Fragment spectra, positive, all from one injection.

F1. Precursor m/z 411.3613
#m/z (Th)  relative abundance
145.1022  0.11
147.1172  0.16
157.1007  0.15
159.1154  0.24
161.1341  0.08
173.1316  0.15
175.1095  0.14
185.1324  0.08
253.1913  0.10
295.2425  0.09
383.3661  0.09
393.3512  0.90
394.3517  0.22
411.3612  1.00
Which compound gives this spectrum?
Tentative composition C29H47O+. This spectrum alone may not be enough to confirm it. Observed at 952 s.

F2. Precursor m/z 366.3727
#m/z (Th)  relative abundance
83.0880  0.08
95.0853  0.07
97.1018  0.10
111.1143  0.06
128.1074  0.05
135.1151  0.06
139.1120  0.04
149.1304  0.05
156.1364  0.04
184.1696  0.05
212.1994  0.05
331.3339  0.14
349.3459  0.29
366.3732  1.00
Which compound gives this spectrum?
Losses from the precursor: H2O + NH3 to 331.3339. Small ions: 95.0853 C7H11+. No formula scored well. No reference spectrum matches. Observed at 953 s.

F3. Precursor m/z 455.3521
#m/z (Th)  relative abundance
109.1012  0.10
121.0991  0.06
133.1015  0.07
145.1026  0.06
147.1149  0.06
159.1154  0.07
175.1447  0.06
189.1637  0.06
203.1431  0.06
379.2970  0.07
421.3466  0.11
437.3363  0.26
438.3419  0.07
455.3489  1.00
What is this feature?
Composition C30H47O3+; not identified further. Observed at 956 s.

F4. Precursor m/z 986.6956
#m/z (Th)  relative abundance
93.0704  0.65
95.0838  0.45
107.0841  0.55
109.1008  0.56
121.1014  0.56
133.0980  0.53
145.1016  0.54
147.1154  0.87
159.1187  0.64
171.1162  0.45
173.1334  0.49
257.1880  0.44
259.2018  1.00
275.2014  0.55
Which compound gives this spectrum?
Small ions: 171.1162 C13H15+, 147.1154 C11H15+, 109.1008 C8H13+. No formula scored well. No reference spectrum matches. Observed at 957 s.

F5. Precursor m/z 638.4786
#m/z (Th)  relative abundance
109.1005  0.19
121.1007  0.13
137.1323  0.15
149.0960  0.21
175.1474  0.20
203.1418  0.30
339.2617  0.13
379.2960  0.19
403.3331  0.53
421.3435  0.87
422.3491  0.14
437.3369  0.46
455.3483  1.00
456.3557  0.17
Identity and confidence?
Small ions: 137.1323 C10H17+, 109.1005 C8H13+. No formula scored well. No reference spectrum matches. Observed at 958 s.

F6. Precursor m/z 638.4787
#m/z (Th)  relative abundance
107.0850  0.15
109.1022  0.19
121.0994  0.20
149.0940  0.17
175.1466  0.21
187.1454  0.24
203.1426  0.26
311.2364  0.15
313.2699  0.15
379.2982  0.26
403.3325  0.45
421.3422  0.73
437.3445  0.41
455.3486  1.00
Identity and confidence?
Small ions: 107.0850 C8H11+. No formula scored well. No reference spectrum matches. Observed at 960 s.

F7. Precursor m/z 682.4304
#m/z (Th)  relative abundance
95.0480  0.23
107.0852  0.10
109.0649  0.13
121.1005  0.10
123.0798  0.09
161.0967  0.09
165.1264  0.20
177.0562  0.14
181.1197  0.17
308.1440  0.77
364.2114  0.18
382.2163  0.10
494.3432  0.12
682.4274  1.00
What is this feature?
Small ions: 165.1264 C11H17O+, 123.0798 C8H11O+, 107.0852 C8H11+. No formula scored well. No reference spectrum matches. Observed at 961 s.

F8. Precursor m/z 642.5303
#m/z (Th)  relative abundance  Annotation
109.1000  0.06  C8H13+
167.1072  0.05
189.0906  0.05  C12H13O2+
227.1268  0.08  C12H19O4+
229.1423  0.19  C12H21O4+
277.2126  0.17
313.2713  0.61  C19H37O3+
314.2741  0.05
351.2508  0.30  C21H35O4+
467.3710  1.00  C28H51O5+
468.3704  0.14
507.4011  0.37
508.4022  0.07
589.4796  0.16  C37H65O5+ loss of 2 H2O + NH3
Annotation?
Tentative composition C37H72NO7+. Observed at 962 s.

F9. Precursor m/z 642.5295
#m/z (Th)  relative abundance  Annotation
95.0851  0.08  C7H11+
109.1005  0.10  C8H13+
227.1294  0.15  C15H17NO+•
229.1426  0.19  C12H21O4+
269.1739  0.11  C15H25O4+
277.2145  0.20  C18H29O2+
313.2716  0.72  C19H37O3+
314.2766  0.09
351.2512  0.31  C21H35O4+
467.3716  1.00  C28H51O5+
468.3750  0.20
507.4025  0.57
508.4044  0.13
589.4762  0.17  C37H65O5+ loss of 2 H2O + NH3
What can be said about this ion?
Tentative composition C37H72NO7+. Observed at 963 s.

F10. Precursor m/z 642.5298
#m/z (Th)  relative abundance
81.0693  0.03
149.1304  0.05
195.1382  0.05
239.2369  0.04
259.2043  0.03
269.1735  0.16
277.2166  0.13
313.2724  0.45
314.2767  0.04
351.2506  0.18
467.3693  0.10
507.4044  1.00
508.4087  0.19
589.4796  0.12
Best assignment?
Likely formula C37H68O7 ([M+NH4]+, ion C37H72NO7+). Observed at 964 s.

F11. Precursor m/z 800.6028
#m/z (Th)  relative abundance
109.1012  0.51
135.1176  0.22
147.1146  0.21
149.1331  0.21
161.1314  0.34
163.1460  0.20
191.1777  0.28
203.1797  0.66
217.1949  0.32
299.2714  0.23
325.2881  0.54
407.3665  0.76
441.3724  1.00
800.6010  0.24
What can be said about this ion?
No formula scored well. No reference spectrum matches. Observed at 965 s.

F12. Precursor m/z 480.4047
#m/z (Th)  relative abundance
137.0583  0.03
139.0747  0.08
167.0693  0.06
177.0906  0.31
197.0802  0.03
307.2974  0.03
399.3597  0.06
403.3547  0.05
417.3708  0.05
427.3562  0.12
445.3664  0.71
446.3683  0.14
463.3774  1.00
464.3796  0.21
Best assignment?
Likely formula C29H50O4 ([M+NH4]+, ion C29H54NO4+). Observed at 972 s.

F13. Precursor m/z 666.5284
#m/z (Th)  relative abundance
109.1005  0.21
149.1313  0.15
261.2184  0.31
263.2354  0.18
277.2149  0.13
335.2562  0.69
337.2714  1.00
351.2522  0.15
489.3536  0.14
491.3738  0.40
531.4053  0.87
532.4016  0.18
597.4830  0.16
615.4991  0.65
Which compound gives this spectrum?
Tentative composition C39H72NO7+. Observed at 973 s.

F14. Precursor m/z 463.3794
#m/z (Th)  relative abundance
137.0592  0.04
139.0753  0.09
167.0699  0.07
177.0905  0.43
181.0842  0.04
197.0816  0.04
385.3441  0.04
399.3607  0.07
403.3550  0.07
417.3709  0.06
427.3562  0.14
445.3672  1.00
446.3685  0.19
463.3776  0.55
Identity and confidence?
Likely formula C29H50O4 ([M+H]+, ion C29H51O4+). Observed at 974 s.

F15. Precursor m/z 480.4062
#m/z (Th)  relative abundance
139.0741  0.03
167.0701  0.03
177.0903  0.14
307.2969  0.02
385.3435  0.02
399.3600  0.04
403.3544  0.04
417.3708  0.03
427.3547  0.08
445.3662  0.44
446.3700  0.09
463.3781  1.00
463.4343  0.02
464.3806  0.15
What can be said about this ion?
Likely formula C29H50O4 ([M+NH4]+, ion C29H54NO4+). Observed at 974 s.

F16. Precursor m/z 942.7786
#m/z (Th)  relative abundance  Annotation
139.0733  0.02
167.0701  0.01
177.0901  0.08  C11H13O2+
197.0817  0.01
399.3592  0.02
403.3545  0.01
417.3685  0.01
427.3556  0.03
445.3653  0.22  C29H49O3+
446.3707  0.04
463.3774  1.00  C32H49NO+•
464.3794  0.20
480.4017  0.03
Annotation?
Likely formula C29H50O4 ([2M+NH4]+, ion C58H104NO8+). Another ion of the same compound would help confirm this. Observed at 976 s.

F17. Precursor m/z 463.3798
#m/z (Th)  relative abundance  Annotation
137.0593  0.07  C8H9O2+
139.0742  0.20  C8H11O2+
167.0685  0.09  C9H11O3+
177.0899  0.74  C11H13O2+
181.0855  0.06  C10H13O3+
197.0799  0.06  C10H13O4+
307.2987  0.06  C21H39O+
399.3610  0.11  C28H47O+ loss of CH2O2 + H2O
403.3524  0.10
417.3704  0.09  C28H49O2+ loss of CH2O2
427.3550  0.21  C29H47O2+ loss of 2 H2O
445.3661  1.00  C29H49O3+ loss of H2O
446.3705  0.24
463.3760  0.57  precursor
Identity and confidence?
Likely formula C29H50O4 ([M+H]+, ion C29H51O4+). Observed at 976 s.
Structure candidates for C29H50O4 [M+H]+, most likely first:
- CC1=C(C)C(=O)C2(CCC(C)(O)CCCC(C)CCCC(C)CCCC(C)C)OC2(C)C1=O 0.12
- Alpha-Tocospiro A, CC(=O)C1(O)C(C)=C(C)C(=O)C12CCC(C)(CCCC(C)CCCC(C)CCCC(C)C)O2 0.11
- CC1=C(CCC(C)(O)CCCC(C)CCCC(C)CCCC(C)C)C(=O)C2(C)OC2(C)C1=O 0.11
- CC(=O)C12OC(C)(CCCC(C)CCCC(C)CCCC(C)C)CCC1(O)C(=O)C(C)=C2C 0.05
- CC1=C2CCC(C)(CCCC(C)CCCC(C)CCCC(C)C)OC23OC3(C)C(C)(O)C1=O 0.03
- other 0.58

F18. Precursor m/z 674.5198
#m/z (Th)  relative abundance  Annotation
95.0866  0.06
193.1193  0.15
219.1002  1.00  C13H15O3+
220.1036  0.49
221.1058  0.15
229.1411  0.06  C12H21O4+
267.1565  0.39  C15H23O4+
313.2723  0.66  C19H37O3+
314.2788  0.08
401.2484  0.09
411.3484  0.07
467.3714  0.12  C28H51O5+
505.3877  0.12
674.5189  0.06  precursor
Which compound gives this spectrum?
Likely formula C37H68O9 ([M+NH4]+, ion C37H72NO9+). This scan alone may not settle the call. Observed at 977 s.

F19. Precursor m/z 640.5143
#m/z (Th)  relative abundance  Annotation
109.1006  0.14  C8H13+
121.1006  0.12
147.1158  0.12  C11H15+
239.2373  0.13
241.1945  0.14  C18H25+
259.2034  0.52  C18H27O+
275.1974  0.23
313.2712  1.00  C19H37O3+
314.2749  0.14
333.2400  0.39  C21H33O3+
349.2330  0.20
467.3705  0.65  C28H51O5+
507.4013  0.19  C31H55O5+
589.4782  0.48
What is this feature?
Tentative composition C37H70NO7+. Another ion of the same compound would help confirm this. Observed at 978 s.

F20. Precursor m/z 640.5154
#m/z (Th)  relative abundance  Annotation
133.1006  0.14  C10H13+
147.1154  0.13  C11H15+
159.1163  0.11  C12H15+
239.2339  0.12
259.2038  0.52  C18H27O+
275.1984  0.31  C18H27O2+
313.2719  1.00  C19H37O3+
333.2400  0.43  C21H33O3+
349.2349  0.19  C21H33O4+
467.3696  0.32  C28H51O5+
507.4015  0.69  C31H55O5+
508.4042  0.13
571.4691  0.11
589.4787  0.53
What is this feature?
Tentative composition C37H70NO7+. This spectrum alone may not be enough to confirm it. Observed at 979 s.

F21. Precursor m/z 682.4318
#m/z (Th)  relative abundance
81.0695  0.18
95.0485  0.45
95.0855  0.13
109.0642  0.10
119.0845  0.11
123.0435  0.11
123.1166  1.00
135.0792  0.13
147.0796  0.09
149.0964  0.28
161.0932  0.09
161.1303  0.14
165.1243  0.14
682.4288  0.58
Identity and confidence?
Small ions: 123.1166 C9H15+, 123.0435 C7H7O2+, 119.0845 C9H11+, 109.0642 C7H9O+, 95.0855 C7H11+, 95.0485 C6H7O+, 81.0695 C6H9+. No formula scored well. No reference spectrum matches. Observed at 980 s.

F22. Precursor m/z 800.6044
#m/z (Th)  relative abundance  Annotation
95.0852  0.35  C7H11+
109.1006  0.30  C8H13+
135.1166  0.26  C10H15+
149.1314  0.25  C11H17+
161.1308  0.36
163.1468  0.24  C12H19+
175.1478  0.35  C13H19+
189.1627  0.32  C14H21+
191.1780  0.34  C14H23+
203.1773  0.91  C15H23+
217.1917  0.25
325.2838  0.49
407.3664  0.94  C30H47+
441.3667  1.00
Annotation?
Tentative composition C48H82NO8+. Observed at 981 s.

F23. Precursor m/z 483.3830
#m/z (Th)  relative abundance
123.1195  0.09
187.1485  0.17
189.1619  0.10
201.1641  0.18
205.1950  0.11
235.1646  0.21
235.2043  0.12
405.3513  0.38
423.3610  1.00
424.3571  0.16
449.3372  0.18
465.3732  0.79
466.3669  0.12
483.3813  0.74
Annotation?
Composition C32H51O3+; not identified further. Observed at 984 s.

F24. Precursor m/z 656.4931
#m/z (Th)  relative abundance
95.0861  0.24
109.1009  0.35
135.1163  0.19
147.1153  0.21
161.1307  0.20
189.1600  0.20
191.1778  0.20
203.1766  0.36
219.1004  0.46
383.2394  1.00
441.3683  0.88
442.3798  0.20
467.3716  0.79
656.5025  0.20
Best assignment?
Small ions: 147.1153 C11H15+, 135.1163 C10H15+, 109.1009 C8H13+. No formula scored well. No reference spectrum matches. Observed at 985 s.

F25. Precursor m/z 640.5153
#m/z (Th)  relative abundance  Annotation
133.0998  0.12  C10H13+
147.1160  0.12  C11H15+
161.1312  0.10
239.2334  0.09
241.1938  0.10  C18H25+
259.2045  0.42  C18H27O+
275.1981  0.17  C18H27O2+
313.2713  1.00  C19H37O3+
333.2399  0.48  C21H33O3+
349.2349  0.12  C21H33O4+
507.4014  0.22  C31H55O5+
547.4351  0.17
571.4654  0.14
589.4796  0.30
Identity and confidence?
Tentative composition C37H70NO7+. This scan alone may not settle the call. Observed at 985 s.

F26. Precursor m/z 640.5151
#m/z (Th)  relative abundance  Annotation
133.1006  0.11  C10H13+
147.1141  0.12
159.1152  0.10  C12H15+
241.1926  0.11  C18H25+
259.2038  0.45  C18H27O+
275.1972  0.21
313.2709  1.00  C19H37O3+
314.2735  0.10
333.2407  0.51  C21H33O3+
349.2340  0.11  C21H33O4+
507.4019  0.22  C31H55O5+
547.4307  0.17  C34H59O5+ loss of C3H11NO2
571.4662  0.12
589.4784  0.38
Annotation?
Tentative composition C37H70NO7+. This scan alone may not settle the call. Observed at 986 s.

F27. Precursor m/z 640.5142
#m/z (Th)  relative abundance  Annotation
109.1009  0.10  C8H13+
121.1004  0.11
133.0996  0.10  C10H13+
147.1153  0.13  C11H15+
241.1944  0.13  C18H25+
259.2031  0.45  C18H27O+
275.1985  0.14  C18H27O2+
313.2709  1.00  C19H37O3+
333.2394  0.50  C21H33O3+
349.2385  0.11  C24H31NO+•
507.4004  0.15  C31H55O5+
547.4302  0.10  C34H59O5+ loss of C3H11NO2
571.4678  0.11
589.4782  0.27
What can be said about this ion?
Tentative composition C37H70NO7+. This scan alone may not settle the call. Observed at 986 s.

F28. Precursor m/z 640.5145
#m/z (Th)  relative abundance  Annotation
121.1004  0.16
147.1166  0.16  C11H15+
161.1304  0.13
239.2369  0.12
259.2033  0.48  C18H27O+
275.1994  0.19  C18H27O2+
313.2720  1.00  C19H37O3+
314.2771  0.12
333.2387  0.49  C21H33O3+
349.2368  0.16  C24H31NO+•
421.3426  0.13
507.3980  0.15
571.4667  0.11
589.4772  0.30
Best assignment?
Tentative composition C37H70NO7+. This scan alone may not settle the call. Observed at 987 s.

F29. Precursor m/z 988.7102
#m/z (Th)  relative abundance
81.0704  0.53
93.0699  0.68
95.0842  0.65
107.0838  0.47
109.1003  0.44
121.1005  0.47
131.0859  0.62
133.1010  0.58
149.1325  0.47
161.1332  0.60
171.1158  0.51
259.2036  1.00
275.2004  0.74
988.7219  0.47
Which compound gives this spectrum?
Small ions: 171.1158 C13H15+, 133.1010 C10H13+, 109.1003 C8H13+, 95.0842 C7H11+, 93.0699 C7H9+. No formula scored well. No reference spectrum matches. Observed at 988 s.

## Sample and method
Species: Euphorbia acanthothamnos
Acquired on: maXis
Study design: Pooled ethyl acetate extracts of 43 Euphorbia species from a botanical garden greenhouse were profiled by LC-MS/MS to compare specialized metabolite diversity across species and subgeneric clades. The design is a species survey with one pooled extract per species.
Sample metadata: material: whole plant, pooled specimens; setting: botanical garden greenhouse; extract: ethyl acetate then acetonitrile; method: LC-MS/MS reverse phase C18, ESI positive, qTOF maXis II
Data set: Metabolomic profiles of 43 Euphorbia species
Tags: Euphorbia, LC-MS
MassIVE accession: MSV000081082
